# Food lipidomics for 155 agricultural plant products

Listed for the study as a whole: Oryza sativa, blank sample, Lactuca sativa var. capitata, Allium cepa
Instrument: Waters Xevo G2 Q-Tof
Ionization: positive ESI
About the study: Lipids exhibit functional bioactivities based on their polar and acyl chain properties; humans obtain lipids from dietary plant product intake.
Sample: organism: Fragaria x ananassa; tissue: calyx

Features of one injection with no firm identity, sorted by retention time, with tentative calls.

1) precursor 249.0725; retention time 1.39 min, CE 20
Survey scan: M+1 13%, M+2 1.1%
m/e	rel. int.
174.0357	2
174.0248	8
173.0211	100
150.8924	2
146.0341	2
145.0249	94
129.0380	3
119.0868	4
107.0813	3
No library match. Tentative formulas, best first: C11H14NaO5+ 0.11.

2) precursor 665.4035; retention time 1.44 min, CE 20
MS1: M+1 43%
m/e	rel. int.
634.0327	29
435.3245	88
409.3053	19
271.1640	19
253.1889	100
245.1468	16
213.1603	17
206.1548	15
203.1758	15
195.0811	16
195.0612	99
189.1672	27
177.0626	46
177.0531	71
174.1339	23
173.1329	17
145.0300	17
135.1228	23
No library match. Formula: undetermined.

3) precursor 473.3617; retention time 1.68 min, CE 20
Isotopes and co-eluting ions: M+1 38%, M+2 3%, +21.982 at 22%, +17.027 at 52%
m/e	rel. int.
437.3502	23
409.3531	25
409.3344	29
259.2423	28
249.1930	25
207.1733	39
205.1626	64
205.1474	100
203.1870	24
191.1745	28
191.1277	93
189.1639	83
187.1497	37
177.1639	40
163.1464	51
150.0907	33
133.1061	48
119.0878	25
Tentative composition C30H49O4+. Much of the strong signal is not assigned to this ion.

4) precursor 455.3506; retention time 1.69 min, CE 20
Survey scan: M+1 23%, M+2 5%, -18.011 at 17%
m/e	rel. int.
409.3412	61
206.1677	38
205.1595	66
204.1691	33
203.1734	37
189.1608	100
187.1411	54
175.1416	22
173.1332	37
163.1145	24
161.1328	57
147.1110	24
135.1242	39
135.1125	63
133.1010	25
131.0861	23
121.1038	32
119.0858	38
Tentative composition C30H47O3+. Much of the strong signal is not assigned to this ion.

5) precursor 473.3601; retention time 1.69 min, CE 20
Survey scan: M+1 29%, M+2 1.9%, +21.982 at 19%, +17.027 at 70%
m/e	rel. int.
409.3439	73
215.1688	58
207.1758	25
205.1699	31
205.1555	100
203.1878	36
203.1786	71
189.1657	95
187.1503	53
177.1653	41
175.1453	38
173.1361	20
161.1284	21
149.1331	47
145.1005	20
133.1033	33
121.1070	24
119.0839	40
The ion is C30H49O4+. Much of the strong signal is not assigned to this ion.

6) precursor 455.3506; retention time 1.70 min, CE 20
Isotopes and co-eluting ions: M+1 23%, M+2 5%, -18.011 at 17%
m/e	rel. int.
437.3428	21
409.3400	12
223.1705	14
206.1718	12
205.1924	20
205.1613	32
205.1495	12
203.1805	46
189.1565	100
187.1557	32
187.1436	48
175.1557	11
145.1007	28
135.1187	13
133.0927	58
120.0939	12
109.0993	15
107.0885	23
The ion is C30H47O3+. This ion alone may not settle the call. Much of the strong signal is not assigned to this ion.

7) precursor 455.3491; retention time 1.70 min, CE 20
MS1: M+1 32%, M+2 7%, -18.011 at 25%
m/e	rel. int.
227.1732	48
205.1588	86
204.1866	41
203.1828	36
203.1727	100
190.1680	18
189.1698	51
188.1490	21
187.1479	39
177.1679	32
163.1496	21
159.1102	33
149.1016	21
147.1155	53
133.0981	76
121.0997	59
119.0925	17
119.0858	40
The ion is C30H47O3+. Much of the strong signal is not assigned to this ion.

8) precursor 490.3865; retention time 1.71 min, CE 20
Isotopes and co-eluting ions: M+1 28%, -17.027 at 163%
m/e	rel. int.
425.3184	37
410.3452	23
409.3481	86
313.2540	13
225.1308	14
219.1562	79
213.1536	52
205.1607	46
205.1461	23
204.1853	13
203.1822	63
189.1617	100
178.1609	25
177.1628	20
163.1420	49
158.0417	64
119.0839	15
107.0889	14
Tentative composition C30H52NO4+.
Candidates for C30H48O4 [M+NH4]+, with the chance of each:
  Maslinic acid, CC1(C)CCC2(C(=O)O)CCC3(C)C(=CCC4C5(C)CC(O)C(O)C(C)(C)C5CCC43C)C2C1 (10%)
  Pomolic acid, CC1CCC2(C(=O)O)CCC3(C)C(=CCC4C5(C)CCC(O)C(C)(C)C5CCC43C)C2C1(C)O (5%)
  none of these (85%)
Assigned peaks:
  119.0839: C9H11+
  177.1628: C13H21+
  178.1609: C12H20N+
  189.1617: C14H21+
  205.1607: C14H21O+
  313.2540: C22H33O+ (loss of C8H19NO3)
  409.3481: C29H45O+ (loss of CH7NO3)
  410.3452: C28H44NO+ (loss of C2H8O3)

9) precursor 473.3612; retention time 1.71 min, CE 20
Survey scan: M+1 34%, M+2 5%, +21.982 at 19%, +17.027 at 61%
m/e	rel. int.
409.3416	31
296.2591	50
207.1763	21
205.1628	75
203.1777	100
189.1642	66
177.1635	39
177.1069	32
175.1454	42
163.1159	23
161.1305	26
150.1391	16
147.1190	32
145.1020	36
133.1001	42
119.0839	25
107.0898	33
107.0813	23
The ion is C30H49O4+. Much of the strong signal is not assigned to this ion.

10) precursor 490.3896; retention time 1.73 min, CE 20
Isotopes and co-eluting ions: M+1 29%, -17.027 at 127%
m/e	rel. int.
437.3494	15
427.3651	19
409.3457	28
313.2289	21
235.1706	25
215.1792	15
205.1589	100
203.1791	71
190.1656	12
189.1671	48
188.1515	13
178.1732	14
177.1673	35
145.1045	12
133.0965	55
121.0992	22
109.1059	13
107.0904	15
Tentatively Maslinic acid, CC1(C)CCC2(C(=O)O)CCC3(C)C(=CCC4C5(C)CC(O)C(O)C(C)(C)C5CCC43C)C2C1 (C30H48O4, [M+NH4]+).
Candidates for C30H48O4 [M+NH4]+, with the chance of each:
  Maslinic acid, CC1(C)CCC2(C(=O)O)CCC3(C)C(=CCC4C5(C)CC(O)C(O)C(C)(C)C5CCC43C)C2C1 (58%)
  Corosolic acid, CC1CCC2(C(=O)O)CCC3(C)C(=CCC4C5(C)CC(O)C(O)C(C)(C)C5CCC43C)C2C1C (7%)
  none of these (35%)
Assigned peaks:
  203.1791: C15H23+
  205.1589: C14H21O+
  215.1792: C16H23+
  235.1706: C15H23O2+
  409.3457: C29H45O+ (loss of CH7NO3)

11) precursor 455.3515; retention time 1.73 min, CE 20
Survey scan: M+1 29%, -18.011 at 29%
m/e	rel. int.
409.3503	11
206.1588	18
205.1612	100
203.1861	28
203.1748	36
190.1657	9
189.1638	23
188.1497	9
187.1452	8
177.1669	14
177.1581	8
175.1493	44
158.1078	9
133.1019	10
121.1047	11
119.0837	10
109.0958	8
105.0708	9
Tentative composition C30H47O3+. Much of the strong signal is not assigned to this ion.

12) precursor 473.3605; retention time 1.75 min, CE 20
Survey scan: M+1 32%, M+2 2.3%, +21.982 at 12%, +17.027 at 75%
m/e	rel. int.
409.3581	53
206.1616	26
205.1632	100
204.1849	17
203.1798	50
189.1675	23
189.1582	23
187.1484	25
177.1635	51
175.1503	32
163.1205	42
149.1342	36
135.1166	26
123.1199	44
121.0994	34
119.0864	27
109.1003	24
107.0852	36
The ion is C30H49O4+. Much of the strong signal is not assigned to this ion.

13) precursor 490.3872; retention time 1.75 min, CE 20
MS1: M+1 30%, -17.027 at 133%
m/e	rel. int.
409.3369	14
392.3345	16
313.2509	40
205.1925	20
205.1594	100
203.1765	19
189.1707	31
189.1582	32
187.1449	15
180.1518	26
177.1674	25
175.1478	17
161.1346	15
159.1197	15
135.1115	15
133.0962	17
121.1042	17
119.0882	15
Tentative composition C30H52NO4+.
Assigned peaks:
  175.1478: C13H19+
  205.1594: C14H21O+
  313.2509: C22H33O+ (loss of C8H19NO3)
  392.3345: C28H42N+ (loss of C2H10O4)

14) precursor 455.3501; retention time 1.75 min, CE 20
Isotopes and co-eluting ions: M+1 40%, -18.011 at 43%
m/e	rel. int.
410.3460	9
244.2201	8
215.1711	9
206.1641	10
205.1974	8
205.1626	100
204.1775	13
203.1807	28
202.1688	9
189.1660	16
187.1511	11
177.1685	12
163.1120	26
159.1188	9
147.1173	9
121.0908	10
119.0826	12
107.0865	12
The ion is C30H47O3+. Much of the strong signal is not assigned to this ion.

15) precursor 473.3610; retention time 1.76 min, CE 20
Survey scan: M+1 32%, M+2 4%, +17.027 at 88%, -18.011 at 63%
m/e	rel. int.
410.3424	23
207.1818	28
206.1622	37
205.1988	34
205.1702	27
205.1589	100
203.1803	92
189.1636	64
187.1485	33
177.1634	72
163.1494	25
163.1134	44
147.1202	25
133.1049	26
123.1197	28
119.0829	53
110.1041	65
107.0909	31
The ion is C30H49O4+. Much of the strong signal is not assigned to this ion.

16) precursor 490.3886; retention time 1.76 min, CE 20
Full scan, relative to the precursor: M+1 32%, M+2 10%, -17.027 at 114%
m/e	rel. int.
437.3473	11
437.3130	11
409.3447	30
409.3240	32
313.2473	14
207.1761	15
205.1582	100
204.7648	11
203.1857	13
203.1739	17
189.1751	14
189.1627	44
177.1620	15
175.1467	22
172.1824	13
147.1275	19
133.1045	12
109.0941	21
Tentatively Maslinic acid, CC1(C)CCC2(C(=O)O)CCC3(C)C(=CCC4C5(C)CC(O)C(O)C(C)(C)C5CCC43C)C2C1 (C30H48O4, [M+NH4]+).
Candidates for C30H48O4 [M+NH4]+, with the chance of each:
  Maslinic acid, CC1(C)CCC2(C(=O)O)CCC3(C)C(=CCC4C5(C)CC(O)C(O)C(C)(C)C5CCC43C)C2C1 (58%)
  Corosolic acid, CC1CCC2(C(=O)O)CCC3(C)C(=CCC4C5(C)CC(O)C(O)C(C)(C)C5CCC43C)C2C1C (10%)
  CC1(C)CCC2(C(=O)O)CCC3(C)C(=CCC4C5(C)CCC(O)(O)C(C)(C)C5CCC43C)C2C1 (3%)
  none of these (29%)
Assigned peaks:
  175.1467: C13H19+
  177.1620: C13H21+
  189.1627: C14H21+
  205.1582: C14H21O+
  207.1761: C14H23O+
  409.3447: C29H45O+ (loss of CH7NO3)

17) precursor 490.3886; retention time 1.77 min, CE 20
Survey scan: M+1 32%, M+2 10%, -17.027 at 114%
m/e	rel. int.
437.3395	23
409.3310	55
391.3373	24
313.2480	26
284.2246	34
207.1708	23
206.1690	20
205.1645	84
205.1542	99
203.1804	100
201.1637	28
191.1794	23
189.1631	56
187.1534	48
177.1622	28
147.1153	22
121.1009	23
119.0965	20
Tentative composition C30H52NO4+.
Assigned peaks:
  121.1009: C9H13+
  147.1153: C11H15+
  177.1622: C13H21+
  189.1631: C14H21+
  191.1794: C14H23+
  201.1637: C15H21+
  203.1804: C15H23+
  284.2246: C16H30NO3+
  391.3373: C29H43+ (loss of CH9NO4)
  409.3310: C25H45O4+ (loss of C5H7N)
  437.3395: C30H45O2+ (loss of 2 H2O + NH3)

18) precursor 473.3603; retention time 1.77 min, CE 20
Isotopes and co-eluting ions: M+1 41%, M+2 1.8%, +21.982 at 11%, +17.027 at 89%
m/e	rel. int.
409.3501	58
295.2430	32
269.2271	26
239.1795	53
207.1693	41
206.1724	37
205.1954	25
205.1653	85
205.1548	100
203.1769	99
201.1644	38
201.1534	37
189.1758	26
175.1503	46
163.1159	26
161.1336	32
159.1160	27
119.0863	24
The ion is C30H49O4+. Much of the strong signal is not assigned to this ion.

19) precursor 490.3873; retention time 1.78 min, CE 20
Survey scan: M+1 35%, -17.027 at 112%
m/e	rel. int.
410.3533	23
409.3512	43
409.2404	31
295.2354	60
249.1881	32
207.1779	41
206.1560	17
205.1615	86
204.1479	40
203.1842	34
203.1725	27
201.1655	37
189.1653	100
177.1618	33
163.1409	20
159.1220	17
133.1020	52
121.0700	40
The ion is C30H52NO4+. Much of the strong signal is not assigned to this ion.

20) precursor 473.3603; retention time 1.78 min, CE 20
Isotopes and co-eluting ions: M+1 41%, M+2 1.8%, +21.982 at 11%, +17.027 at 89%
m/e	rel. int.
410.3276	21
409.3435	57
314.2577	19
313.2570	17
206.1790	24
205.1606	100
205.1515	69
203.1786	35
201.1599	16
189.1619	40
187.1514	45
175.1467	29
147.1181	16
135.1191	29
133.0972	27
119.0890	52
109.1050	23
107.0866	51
The ion is C30H49O4+. Much of the strong signal is not assigned to this ion.

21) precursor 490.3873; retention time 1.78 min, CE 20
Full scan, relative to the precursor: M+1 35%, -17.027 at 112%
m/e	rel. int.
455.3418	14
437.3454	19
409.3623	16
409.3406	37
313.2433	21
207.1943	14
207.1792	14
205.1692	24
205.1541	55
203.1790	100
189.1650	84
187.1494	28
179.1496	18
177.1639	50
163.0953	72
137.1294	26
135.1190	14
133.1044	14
Tentative composition C30H52NO4+.
Assigned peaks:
  163.0953: C7H15O4+
  177.1639: C13H21+
  187.1494: C14H19+
  189.1650: C14H21+
  203.1790: C15H23+
  437.3454: C30H45O2+ (loss of 2 H2O + NH3)

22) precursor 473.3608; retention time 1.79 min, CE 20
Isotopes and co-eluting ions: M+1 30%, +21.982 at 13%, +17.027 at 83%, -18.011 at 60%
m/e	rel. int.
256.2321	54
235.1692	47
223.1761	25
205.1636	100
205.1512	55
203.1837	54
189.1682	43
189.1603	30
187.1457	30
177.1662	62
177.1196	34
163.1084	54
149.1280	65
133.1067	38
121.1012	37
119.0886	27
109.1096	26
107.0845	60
The ion is C30H49O4+. Much of the strong signal is not assigned to this ion.

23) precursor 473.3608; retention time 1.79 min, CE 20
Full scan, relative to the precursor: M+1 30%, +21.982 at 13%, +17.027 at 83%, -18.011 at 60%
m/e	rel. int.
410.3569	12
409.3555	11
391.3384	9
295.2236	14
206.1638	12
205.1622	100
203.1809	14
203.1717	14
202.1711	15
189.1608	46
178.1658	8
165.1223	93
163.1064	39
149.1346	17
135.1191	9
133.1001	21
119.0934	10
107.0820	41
The ion is C30H49O4+. Much of the strong signal is not assigned to this ion.

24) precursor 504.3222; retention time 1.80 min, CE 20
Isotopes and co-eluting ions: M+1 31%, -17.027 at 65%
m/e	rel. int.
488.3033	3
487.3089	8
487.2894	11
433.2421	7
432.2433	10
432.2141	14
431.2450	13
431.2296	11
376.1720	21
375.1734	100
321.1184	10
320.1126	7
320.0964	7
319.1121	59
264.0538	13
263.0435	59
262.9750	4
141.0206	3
Tentatively CC(C)(C)c1cc2c(c(C(C)(C)C)c1)OP(=O)(O)Oc1c(cc(C(C)(C)C)cc1C(C)(C)C)C2 (C29H43O4P, [M+NH4]+). A better scan would help confirm this.
Candidates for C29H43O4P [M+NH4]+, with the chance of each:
  CC(C)(C)c1cc2c(c(C(C)(C)C)c1)OP(=O)(O)Oc1c(cc(C(C)(C)C)cc1C(C)(C)C)C2 (57%)
  none of these (43%)
Assigned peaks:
  319.1121: C17H20O4P+ (loss of C12H27N)
  375.1734: C21H28O4P+ (loss of C8H19N)

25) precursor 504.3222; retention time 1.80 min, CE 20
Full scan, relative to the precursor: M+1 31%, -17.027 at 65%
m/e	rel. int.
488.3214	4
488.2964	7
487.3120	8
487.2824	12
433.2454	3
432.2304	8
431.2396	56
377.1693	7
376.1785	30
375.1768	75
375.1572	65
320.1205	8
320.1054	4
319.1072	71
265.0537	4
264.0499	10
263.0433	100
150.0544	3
Tentative composition C29H47NO4P+. A better scan would help confirm this. Much of the strong signal is not assigned to this ion.
